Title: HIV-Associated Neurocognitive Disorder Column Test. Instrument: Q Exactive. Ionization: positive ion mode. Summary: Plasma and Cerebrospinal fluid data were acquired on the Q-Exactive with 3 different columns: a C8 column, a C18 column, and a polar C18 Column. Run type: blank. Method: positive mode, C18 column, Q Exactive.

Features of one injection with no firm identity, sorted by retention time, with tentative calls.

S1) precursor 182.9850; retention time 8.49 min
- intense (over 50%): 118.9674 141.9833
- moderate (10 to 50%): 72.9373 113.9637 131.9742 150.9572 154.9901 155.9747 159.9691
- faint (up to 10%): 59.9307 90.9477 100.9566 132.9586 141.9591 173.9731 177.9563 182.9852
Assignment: Likely inorganic or metal-containing ion.

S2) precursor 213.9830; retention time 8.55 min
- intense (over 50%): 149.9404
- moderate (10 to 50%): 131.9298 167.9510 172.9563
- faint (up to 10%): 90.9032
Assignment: Likely inorganic or metal-containing ion.

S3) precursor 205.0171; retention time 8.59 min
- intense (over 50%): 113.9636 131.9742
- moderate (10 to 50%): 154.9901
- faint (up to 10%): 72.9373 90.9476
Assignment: Likely inorganic or metal-containing ion.

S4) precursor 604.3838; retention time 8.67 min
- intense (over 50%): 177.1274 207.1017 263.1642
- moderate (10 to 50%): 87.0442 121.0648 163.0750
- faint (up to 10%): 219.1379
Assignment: Fragment formulas: 207.1017 C12H15O3+, 177.1274 C12H17O+. Likely Cc1cc(CCC(=O)OCCOCCOCCOC(=O)CCc2cc(C)c(O)c(C(C)(C)C)c2)cc(C(C)(C)C)c1O (C34H50O8, [M+NH4]+).
Ranked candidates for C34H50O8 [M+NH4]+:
  Cc1cc(CCC(=O)OCCOCCOCCOC(=O)CCc2cc(C)c(O)c(C(C)(C)C)c2)cc(C(C)(C)C)c1O: 85%
  not listed: 15%

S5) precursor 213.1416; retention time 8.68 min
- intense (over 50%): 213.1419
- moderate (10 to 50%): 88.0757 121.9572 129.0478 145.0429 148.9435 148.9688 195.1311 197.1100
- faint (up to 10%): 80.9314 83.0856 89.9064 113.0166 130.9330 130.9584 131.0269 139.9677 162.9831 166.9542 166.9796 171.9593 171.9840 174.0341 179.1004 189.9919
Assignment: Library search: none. No formula scored well. Mass differences fit H2O to 195.1311.

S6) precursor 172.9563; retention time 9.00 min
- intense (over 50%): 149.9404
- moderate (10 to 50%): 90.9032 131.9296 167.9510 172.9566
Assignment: Likely inorganic or metal-containing ion.

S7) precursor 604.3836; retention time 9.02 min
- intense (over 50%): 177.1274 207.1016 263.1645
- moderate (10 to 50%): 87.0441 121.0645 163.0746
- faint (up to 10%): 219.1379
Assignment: Likely Cc1cc(CCC(=O)OCCOCCOCCOC(=O)CCc2cc(C)c(O)c(C(C)(C)C)c2)cc(C(C)(C)C)c1O (C34H50O8, [M+NH4]+).
Ranked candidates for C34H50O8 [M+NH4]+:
  Cc1cc(CCC(=O)OCCOCCOCCOC(=O)CCc2cc(C)c(O)c(C(C)(C)C)c2)cc(C(C)(C)C)c1O: 85%
  not listed: 15%

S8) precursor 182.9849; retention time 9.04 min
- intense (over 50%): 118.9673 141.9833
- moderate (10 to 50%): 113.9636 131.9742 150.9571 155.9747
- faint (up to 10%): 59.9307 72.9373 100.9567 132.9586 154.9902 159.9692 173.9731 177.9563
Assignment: Likely inorganic or metal-containing ion.

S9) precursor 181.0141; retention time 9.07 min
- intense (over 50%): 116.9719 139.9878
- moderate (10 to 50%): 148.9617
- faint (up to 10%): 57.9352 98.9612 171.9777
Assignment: Likely inorganic or metal-containing ion.

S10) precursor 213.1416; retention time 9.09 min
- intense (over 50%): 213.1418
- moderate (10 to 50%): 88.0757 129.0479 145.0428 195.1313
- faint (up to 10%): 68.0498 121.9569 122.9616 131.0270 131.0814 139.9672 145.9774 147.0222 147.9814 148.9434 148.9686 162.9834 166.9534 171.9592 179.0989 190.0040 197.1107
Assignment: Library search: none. No formula scored well. Mass differences fit H2O to 195.1313.

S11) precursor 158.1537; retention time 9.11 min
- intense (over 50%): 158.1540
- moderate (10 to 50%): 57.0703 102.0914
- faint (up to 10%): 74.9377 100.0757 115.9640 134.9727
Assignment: Fragment formulas: 102.0914 C5H12NO+, 100.0757 C5H10NO+, 57.0703 C4H9+. Likely formula C9H19NO ([M+H]+, ion C9H20NO+).

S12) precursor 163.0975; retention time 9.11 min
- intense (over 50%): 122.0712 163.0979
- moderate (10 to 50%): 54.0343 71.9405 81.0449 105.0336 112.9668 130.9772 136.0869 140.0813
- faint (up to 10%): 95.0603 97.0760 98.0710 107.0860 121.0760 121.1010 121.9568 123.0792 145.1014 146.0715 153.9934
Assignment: The ion is C8H11N4+. This scan alone may not settle the call.

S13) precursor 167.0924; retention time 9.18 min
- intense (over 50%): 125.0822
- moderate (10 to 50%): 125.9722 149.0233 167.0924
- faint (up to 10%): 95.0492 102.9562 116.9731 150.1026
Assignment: Ion formula probably C7H11N4O+.
Ranked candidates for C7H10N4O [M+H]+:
  CC(=O)Nc1nc(C)nc(C)n1 (in silico): 9%
  CC(=O)Nc1nnc(C)c(C)n1 (in silico): 5%
  not listed: 86%

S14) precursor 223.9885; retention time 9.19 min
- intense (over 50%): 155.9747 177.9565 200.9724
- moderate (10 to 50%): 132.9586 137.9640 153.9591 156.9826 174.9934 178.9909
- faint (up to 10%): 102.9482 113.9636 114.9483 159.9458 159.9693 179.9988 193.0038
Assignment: Likely inorganic or metal-containing ion.

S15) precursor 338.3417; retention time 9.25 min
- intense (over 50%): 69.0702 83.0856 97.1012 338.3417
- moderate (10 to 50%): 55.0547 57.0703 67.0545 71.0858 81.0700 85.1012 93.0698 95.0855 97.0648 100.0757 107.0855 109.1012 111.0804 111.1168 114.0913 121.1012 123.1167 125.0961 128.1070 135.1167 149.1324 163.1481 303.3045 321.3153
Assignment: Main product ions: 97.1012 C7H13+, 95.0855 C7H11+, 83.0856 C6H11+, 81.0700 C6H9+, 69.0702 C5H9+, 57.0703 C4H9+. Likely formula C22H43NO ([M+H]+, ion C22H44NO+).

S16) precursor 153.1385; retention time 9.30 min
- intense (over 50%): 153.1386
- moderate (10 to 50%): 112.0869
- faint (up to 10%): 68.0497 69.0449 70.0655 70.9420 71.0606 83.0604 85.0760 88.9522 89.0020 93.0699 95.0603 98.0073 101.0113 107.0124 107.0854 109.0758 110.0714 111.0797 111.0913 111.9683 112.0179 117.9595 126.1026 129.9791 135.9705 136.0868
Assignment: Ion formula probably C9H17N2+. This spectrum alone may not be enough to confirm it.

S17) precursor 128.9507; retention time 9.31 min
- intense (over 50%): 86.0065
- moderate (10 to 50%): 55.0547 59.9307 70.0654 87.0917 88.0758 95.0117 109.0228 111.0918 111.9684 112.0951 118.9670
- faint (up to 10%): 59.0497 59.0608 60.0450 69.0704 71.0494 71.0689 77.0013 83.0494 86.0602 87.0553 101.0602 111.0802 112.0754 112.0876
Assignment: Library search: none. No formula scored well.

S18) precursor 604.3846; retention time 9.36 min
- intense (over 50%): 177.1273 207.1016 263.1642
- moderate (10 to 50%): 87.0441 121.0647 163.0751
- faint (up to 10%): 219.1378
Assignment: Main product ions: 207.1016 C12H15O3+, 177.1273 C12H17O+. Likely Cc1cc(CCC(=O)OCCOCCOCCOC(=O)CCc2cc(C)c(O)c(C(C)(C)C)c2)cc(C(C)(C)C)c1O (C34H50O8, [M+NH4]+).
Ranked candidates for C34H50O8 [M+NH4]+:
  Cc1cc(CCC(=O)OCCOCCOCCOC(=O)CCc2cc(C)c(O)c(C(C)(C)C)c2)cc(C(C)(C)C)c1O: 85%
  not listed: 15%

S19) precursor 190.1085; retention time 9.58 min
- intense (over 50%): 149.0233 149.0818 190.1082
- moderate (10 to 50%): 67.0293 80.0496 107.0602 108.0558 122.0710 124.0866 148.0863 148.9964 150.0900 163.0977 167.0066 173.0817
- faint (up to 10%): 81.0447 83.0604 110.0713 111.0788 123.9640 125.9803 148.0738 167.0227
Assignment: Main product ions: 149.0818 C7H9N4+, 80.0496 C5H6N+. The ion is C9H12N5+.
